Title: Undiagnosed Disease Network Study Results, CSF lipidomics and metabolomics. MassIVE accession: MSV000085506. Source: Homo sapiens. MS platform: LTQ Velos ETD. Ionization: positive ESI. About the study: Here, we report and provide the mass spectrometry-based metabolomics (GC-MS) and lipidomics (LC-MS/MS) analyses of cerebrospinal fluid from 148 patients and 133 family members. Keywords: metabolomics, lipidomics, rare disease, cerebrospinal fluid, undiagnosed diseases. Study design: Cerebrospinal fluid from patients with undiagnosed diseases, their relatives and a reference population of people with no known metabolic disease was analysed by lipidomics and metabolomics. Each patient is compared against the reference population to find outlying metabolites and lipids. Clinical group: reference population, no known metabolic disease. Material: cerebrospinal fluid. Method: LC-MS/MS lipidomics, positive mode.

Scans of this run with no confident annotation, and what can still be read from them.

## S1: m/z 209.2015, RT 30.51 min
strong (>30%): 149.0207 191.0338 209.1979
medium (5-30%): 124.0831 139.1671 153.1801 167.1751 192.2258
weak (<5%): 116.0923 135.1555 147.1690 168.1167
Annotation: Likely siloxane background ion. This scan alone may not settle the call. Confidence 0.87.

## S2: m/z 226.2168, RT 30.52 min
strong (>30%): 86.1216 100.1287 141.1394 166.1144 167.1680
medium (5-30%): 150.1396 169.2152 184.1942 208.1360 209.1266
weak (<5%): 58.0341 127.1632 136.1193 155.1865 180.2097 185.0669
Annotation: Best ion formula, uncertain: C14H28NO+. This scan alone may not settle the call. Some main peaks are unassigned, so the spectrum may be mixed.

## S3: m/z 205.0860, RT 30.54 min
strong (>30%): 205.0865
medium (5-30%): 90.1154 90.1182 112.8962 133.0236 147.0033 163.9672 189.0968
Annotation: Best ion formula, uncertain: C12H13O3+. This scan alone may not settle the call.
